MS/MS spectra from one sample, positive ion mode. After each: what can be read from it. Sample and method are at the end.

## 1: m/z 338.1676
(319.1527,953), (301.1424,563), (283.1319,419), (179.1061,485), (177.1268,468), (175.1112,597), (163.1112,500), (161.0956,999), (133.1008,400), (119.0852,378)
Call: Ion formula probably C18H25O6+. The selected precursor is its M+1 isotope peak. (p = 0.65). Eluted at 225 s.

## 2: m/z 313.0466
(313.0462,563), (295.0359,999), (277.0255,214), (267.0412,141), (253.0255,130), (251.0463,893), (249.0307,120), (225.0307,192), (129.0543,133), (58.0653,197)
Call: C14H14ClO6+; most likely C14H13ClO6 as [M+H]+. No structure assigned. (p = 0.85). Eluted at 220 s.
Peak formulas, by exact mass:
- 313.0462 precursor
- 295.0359 C14H12ClO5+ (H2O lost)
- 277.0255 C14H10ClO4+ (2 H2O lost)
- 267.0412 C13H12ClO4+ (CH2O2 lost)
- 253.0255 C12H10ClO4+ (C2H4O2 lost)
- 251.0463 C13H12ClO3+ (CH2O3 lost)
- 249.0307 C13H10ClO3+ (CH2O2 + H2O lost)
- 225.0307 C11H10ClO3+ (C3H4O3 lost)
- 129.0543 C6H9O3+ (C8H5ClO3 lost)

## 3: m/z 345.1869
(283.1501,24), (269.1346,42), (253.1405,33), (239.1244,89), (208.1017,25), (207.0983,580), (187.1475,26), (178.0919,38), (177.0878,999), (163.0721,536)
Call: Formula: undetermined. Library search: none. Eluted at 231 s.

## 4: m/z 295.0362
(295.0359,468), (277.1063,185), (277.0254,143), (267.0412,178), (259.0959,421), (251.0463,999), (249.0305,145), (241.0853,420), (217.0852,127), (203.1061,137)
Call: Ion formula probably C14H12ClO5+. Eluted at 222 s.

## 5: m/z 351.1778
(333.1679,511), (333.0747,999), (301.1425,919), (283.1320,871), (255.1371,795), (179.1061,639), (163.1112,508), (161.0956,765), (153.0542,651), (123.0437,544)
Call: C19H27O6+; most likely C19H26O6 as [M+H]+. No structure assigned. (p = 0.84). Eluted at 227 s.
Peak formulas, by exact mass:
- 333.1679 C19H25O5+ (H2O lost)
- 301.1425 C18H21O4+ (CH6O2 lost)
- 283.1320 C18H19O3+ (CH8O3 lost)
- 255.1371 C17H19O2+ (C2H8O4 lost)
- 179.1061 C11H15O2+ (C8H12O4 lost)
- 163.1112 C11H15O+ (C8H12O5 lost)
- 161.0956 C11H13O+ (C8H14O5 lost)
- 153.0542 C8H9O3+ (C11H18O3 lost)
- 123.0437 C7H7O2+
Structure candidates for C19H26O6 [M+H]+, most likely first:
- COC(=O)C(C)=CCCC(C)=CCC1(CC(=O)O)CC(=O)CCC1=O (7%)
- C=C(CCC(=O)O)C1CCC2(C)OC3=C(CC12)C(=O)C(OC)CC3O (in silico) (3%)
- something else (90%)

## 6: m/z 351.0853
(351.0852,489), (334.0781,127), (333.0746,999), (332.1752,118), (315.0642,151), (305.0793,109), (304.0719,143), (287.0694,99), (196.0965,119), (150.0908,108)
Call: C20H15O6+; most likely C20H14O6 as [M+H]+. No structure assigned. (p = 0.83). Eluted at 225 s.
Peak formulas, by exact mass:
- 351.0852 precursor
- 333.0746 C20H13O5+ (H2O lost)
- 315.0642 C20H11O4+ (2 H2O lost)
- 305.0793 C19H13O4+ (CH2O2 lost)
- 304.0719 C19H12O4+•
- 287.0694 C19H11O3+ (CH2O2 + H2O lost)
Structure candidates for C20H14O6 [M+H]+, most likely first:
- 4,7,8,9,10-pentahydroxy-8,9-dihydro-7H-perylen-3-one, O=C1C=Cc2c3ccc(O)c4c3c(c3ccc(O)c1c23)C(O)C(O)C4O (23%)
- Stemphyltoxin II, O=C1CCC2(O)c3c(ccc(O)c31)-c1ccc(O)c3c1C2C1OC1C3=O (20%)
- Alteichin, O=C1CC(O)C2c3c(ccc(O)c31)-c1ccc(O)c3c1C2(O)C=CC3=O (16%)
- something else (41%)

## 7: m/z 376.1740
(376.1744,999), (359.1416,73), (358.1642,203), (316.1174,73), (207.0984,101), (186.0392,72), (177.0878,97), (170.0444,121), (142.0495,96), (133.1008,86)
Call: C20H26NO6+; most likely C20H25NO6 as [M+H]+. No structure assigned. (p = 0.77). Eluted at 235 s.
Peak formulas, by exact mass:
- 376.1744 precursor
- 358.1642 C20H24NO5+ (H2O lost)
- 316.1174 C17H18NO5+ (C3H8O lost)
- 186.0392 C7H8NO5+ (C13H18O lost)
- 170.0444 C7H8NO4+
- 142.0495 C6H8NO3+
- 133.1008 C10H13+

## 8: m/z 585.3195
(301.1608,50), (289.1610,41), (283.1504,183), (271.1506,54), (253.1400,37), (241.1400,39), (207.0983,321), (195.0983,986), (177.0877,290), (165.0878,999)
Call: Formula: undetermined. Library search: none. Eluted at 235 s.

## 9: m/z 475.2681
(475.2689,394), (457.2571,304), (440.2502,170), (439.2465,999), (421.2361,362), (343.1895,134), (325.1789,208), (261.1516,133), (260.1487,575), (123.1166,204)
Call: Ion formula probably C27H39O7+. (p = 0.89). Eluted at 221 s.
Peak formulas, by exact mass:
- 475.2689 precursor
- 457.2571 C27H37O6+ (H2O lost)
- 439.2465 C27H35O5+ (2 H2O lost)
- 421.2361 C27H33O4+ (3 H2O lost)
- 343.1895 C21H27O4+ (C6H12O3 lost)
- 325.1789 C21H25O3+ (C6H14O4 lost)
- 123.1166 C9H15+

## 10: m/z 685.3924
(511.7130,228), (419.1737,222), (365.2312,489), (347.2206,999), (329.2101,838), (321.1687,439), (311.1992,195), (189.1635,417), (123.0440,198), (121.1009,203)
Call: Small ions: 123.0440 C7H7O2+, 121.1009 C9H13+. Formula: undetermined. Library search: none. Eluted at 233 s.

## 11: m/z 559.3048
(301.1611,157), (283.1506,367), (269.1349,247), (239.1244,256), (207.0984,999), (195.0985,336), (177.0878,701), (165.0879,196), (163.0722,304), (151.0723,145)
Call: Formula: undetermined. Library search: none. Eluted at 231 s.

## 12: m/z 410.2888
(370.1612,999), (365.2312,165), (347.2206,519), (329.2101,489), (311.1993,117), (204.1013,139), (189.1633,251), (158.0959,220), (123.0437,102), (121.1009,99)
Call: Ion formula probably C23H40NO5+. (p = 0.77). Eluted at 233 s.
Peak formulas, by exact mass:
- 365.2312 C21H33O5+ (C2H7N lost)
- 347.2206 C21H31O4+ (C2H9NO lost)
- 329.2101 C21H29O3+ (C2H11NO2 lost)
- 311.1993 C21H27O2+ (C2H13NO3 lost)
- 204.1013 C12H14NO2+
- 189.1633 C14H21+
- 158.0959 C11H12N+
- 123.0437 C7H7O2+
- 121.1009 C9H13+

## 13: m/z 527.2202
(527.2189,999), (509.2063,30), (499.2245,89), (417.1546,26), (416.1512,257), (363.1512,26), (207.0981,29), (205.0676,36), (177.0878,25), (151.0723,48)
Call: Ion formula probably C22H36N2NaO11+. (p = 0.51). Eluted at 225 s.
Peak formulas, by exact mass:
- 527.2189 precursor
- 499.2245 C21H36N2NaO10+ (CO lost)
- 416.1512 C16H27NNaO10+ (C6H9NO lost)
- 363.1512 C16H24N2NaO6+ (C6H12O5 lost)
- 207.0981 C10H16NaO3+
- 205.0676 C6H14NaO6+
- 177.0878 C9H14NaO2+
- 151.0723 C7H12NaO2+

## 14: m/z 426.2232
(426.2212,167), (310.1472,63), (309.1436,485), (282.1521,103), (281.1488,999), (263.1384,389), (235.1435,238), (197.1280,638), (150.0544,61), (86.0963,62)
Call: Ion formula probably C20H32N3O7+. (p = 0.77). Eluted at 232 s.
Peak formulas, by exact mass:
- 426.2212 precursor
- 309.1436 C15H21N2O5+ (C5H11NO2 lost)
- 281.1488 C14H21N2O4+ (C6H11NO3 lost)
- 263.1384 C14H19N2O3+ (C6H13NO4 lost)
- 235.1435 C13H19N2O2+ (C7H13NO5 lost)
- 197.1280 C10H17N2O2+
- 150.0544 C8H8NO2+
- 86.0963 C5H12N+

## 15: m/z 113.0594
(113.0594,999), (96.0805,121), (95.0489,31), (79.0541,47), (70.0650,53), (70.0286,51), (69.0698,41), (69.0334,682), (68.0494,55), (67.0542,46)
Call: [M+H-H2O]+ of C6H10O3; best candidate, uncertain: (Hydroxyethyl)methacrylate, C=C(C)C(=O)OCCO. (p = 0.67). Eluted at 219 s.
Peak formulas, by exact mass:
- 113.0594 precursor
- 95.0489 C6H7O+ (H2O lost)
- 69.0698 C5H9+ (CO2 lost)
- 69.0334 C4H5O+ (C2H4O lost)
- 67.0542 C5H7+ (CH2O2 lost)
Structure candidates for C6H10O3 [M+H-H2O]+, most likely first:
- (Hydroxyethyl)methacrylate, C=C(C)C(=O)OCCO (67%)
- something else (33%)

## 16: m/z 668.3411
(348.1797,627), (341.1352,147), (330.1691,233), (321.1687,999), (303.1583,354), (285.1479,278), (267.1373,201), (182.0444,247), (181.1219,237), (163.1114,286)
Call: Formula candidates: C37H50NO10+, score 0.54. Assuming C37H50NO10+: peaks explained: 348.1797 C19H26NO5+, 330.1691 C19H24NO4+, 321.1687 C18H25O5+, 303.1583 C18H23O4+, 285.1479 C18H21O3+, 267.1373 C18H19O2+, 182.0444 C8H8NO4+, 181.1219 C11H17O2+, 163.1114 C11H15O+. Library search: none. Eluted at 234 s.

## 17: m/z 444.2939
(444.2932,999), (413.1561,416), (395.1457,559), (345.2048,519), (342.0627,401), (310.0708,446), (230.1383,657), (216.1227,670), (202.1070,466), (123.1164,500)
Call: Ion formula probably C23H42NO7+. This ion alone may not settle the call. (p = 0.61). Eluted at 224 s.
Peak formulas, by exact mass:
- 444.2932 precursor
- 345.2048 C21H29O4+ (C2H13NO3 lost)
- 230.1383 C11H20NO4+
- 216.1227 C10H18NO4+
- 202.1070 C9H16NO4+
- 123.1164 C9H15+

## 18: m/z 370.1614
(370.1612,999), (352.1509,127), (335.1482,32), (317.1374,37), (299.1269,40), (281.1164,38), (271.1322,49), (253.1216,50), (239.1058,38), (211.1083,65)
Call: Ion formula probably C19H25NNaO5+. (p = 0.65). Eluted at 229 s.
Peak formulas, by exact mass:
- 370.1612 precursor
- 352.1509 C19H23NNaO4+ (H2O lost)
- 317.1374 C18H21O5+ (CH4NNa lost)
- 299.1269 C18H19O4+ (CH6NNaO lost)
- 281.1164 C18H17O3+ (CH8NNaO2 lost)
- 271.1322 C17H19O3+ (C2H6NNaO2 lost)
- 253.1216 C17H17O2+ (C2H8NNaO3 lost)
- 239.1058 C16H15O2+ (C3H10NNaO3 lost)
- 211.1083 C13H16NaO+ (C6H9NO4 lost)

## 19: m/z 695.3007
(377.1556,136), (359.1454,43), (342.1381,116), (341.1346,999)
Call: Formula candidates: C33H47N2O14+, score 0.20. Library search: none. Eluted at 221 s.

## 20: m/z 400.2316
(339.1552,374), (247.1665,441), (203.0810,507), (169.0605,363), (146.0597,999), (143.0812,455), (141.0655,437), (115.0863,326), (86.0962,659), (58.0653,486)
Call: Ion formula C20H34NO7+; adduct and structure open. This scan alone may not settle the call. Eluted at 221 s.

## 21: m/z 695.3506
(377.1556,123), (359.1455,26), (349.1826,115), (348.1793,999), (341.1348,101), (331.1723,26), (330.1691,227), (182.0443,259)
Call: Ion formula probably C38H51N2O10+. (p = 0.53). Eluted at 234 s.
Peak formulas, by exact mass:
- 377.1556 C15H25N2O9+
- 348.1793 C19H26NO5+
- 341.1348 C15H21N2O7+
- 330.1691 C19H24NO4+
- 182.0443 C8H8NO4+

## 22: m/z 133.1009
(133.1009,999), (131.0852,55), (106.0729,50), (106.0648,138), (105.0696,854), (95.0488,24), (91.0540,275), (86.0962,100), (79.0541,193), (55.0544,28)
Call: Neutral losses: C2H4 to 105.0696, C3H6 to 91.0540. Small ions: 131.0852 C10H11+, 105.0696 C8H9+, 91.0540 C7H7+, 79.0541 C6H7+. Formula: undetermined. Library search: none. Eluted at 219 s.

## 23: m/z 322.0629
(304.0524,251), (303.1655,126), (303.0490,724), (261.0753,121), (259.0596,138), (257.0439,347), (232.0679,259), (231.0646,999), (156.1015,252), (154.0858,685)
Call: Reads as calcium adduct ion (CaC10H20NO6S+). (p = 0.53). Eluted at 223 s.

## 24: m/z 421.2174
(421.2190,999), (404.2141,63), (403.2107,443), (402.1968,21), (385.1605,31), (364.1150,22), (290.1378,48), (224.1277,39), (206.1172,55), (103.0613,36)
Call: Ion formula probably C21H34NaO7+. This scan alone may not settle the call. Eluted at 233 s.

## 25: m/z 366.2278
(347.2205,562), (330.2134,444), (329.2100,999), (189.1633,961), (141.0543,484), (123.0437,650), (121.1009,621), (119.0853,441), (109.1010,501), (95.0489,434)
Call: C20H32NO5+; most likely C20H28O5 as [M+NH4]+. No structure assigned. (p = 0.74). Eluted at 231 s.
Peak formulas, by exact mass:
- 189.1633 C14H21+ (C6H11NO5 lost)
- 141.0543 C7H9O3+
- 123.0437 C7H7O2+
- 121.1009 C9H13+
- 119.0853 C9H11+
- 109.1010 C8H13+
- 95.0489 C6H7O+

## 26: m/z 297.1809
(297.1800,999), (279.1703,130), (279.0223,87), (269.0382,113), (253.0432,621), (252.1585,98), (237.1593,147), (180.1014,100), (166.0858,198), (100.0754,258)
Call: Neutral losses: H2O to 279.1703, CH3NO to 252.1585, C2H4O2 to 237.1593. Small ions: 100.0754 C5H10NO+. Formula: undetermined. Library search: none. Eluted at 220 s.

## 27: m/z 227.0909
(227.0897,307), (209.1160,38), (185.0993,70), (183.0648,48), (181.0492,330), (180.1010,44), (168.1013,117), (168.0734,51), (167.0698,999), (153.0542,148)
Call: C11H15O5+; most likely C11H14O5 as [M+H]+. No structure assigned. (p = 0.87). Eluted at 226 s.
Peak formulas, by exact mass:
- 227.0897 precursor
- 183.0648 C9H11O4+ (C2H4O lost)
- 181.0492 C9H9O4+ (C2H6O lost)
- 167.0698 C9H11O3+ (C2H4O2 lost)
- 153.0542 C8H9O3+ (C3H6O2 lost)

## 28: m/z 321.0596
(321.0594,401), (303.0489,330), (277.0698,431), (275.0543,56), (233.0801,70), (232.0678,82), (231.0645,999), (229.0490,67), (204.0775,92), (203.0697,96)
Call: [M+H]+ of C15H12O8; a weak lead is alternarian acid, COc1cc(O)c(C(=O)O)c(-c2c(C)cc(C(=O)O)oc2=O)c1 or something close to it. (p = 0.55). Eluted at 228 s.
Peak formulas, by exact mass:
- 321.0594 precursor
- 303.0489 C15H11O7+ (H2O lost)
- 277.0698 C14H13O6+ (CO2 lost)
- 275.0543 C14H11O6+ (CH2O2 lost)
- 233.0801 C13H13O4+ (C2O4 lost)
- 231.0645 C13H11O4+ (C2H2O4 lost)
- 229.0490 C13H9O4+ (C2H4O4 lost)
- 203.0697 C12H11O3+ (C3H2O5 lost)
Structure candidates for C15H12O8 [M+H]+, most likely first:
- alternarian acid, COc1cc(O)c(C(=O)O)c(-c2c(C)cc(C(=O)O)oc2=O)c1 (10%)
- Alternatain B, COc1cc(O)c(C(=O)O)c(-c2cc(=O)oc(C(=O)O)c2C)c1 (5%)
- something else (85%)

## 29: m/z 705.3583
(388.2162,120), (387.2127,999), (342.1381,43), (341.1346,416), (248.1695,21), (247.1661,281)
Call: Formula candidates: C39H54NaO10+, score 0.55. The first would be C39H54O10 as [M+Na]+. Assuming C39H54NaO10+: fragment formulas: 387.2127 C21H32NaO5+, 341.1346 C18H22NaO5+, 247.1661 C14H24NaO2+. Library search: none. Eluted at 234 s.

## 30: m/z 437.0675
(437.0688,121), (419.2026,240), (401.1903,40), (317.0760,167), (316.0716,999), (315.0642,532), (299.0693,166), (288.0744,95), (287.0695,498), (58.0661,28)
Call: Formula candidates: C15H21N2O9S2+, score 0.15. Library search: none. Eluted at 221 s.

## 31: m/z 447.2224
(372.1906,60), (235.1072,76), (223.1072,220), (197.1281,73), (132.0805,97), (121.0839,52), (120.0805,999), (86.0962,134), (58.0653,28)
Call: C22H31N4O6+; most likely C22H30N4O6 as [M+H]+. No structure assigned. (p = 0.77). Eluted at 234 s.
Peak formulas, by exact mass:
- 372.1906 C20H26N3O4+ (C2H5NO2 lost)
- 235.1072 C12H15N2O3+
- 223.1072 C11H15N2O3+
- 197.1281 C10H17N2O2+
- 132.0805 C9H10N+
- 120.0805 C8H10N+
- 86.0962 C5H12N+

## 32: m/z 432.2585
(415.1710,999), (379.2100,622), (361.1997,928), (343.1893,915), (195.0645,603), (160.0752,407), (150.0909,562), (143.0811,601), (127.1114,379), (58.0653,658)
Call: Ion formula probably C21H38NO8+. (p = 0.84). Eluted at 227 s.
Peak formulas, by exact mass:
- 379.2100 C21H31O6+ (2 H2O + NH3 lost)
- 361.1997 C21H29O5+ (H9NO3 lost)
- 343.1893 C21H27O4+ (H11NO4 lost)
- 195.0645 C10H11O4+
- 160.0752 C10H10NO+
- 150.0909 C9H12NO+
- 127.1114 C8H15O+

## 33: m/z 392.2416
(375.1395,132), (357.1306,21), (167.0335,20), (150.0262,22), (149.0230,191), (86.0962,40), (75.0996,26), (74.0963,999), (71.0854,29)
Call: C22H34NO5+; most likely C22H33NO5 as [M+H]+. No structure assigned. This scan alone may not settle the call. (p = 0.80). Eluted at 220 s.
Peak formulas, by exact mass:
- 149.0230 C8H5O3+
- 74.0963 C4H12N+

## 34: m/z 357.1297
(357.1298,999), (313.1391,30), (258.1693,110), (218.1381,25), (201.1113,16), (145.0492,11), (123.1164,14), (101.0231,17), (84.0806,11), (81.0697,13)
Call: C18H22NaO6+; most likely C18H22O6 as [M+Na]+. No structure assigned. Eluted at 224 s.

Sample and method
Source: Alternaria
Acquired on: Q Exactive
Method: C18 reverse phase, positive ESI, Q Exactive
Time: 3 weeks
Extract: ethyl acetate
Material: fungal culture extract
Title: Chemical and Genetic Fungal Diversity
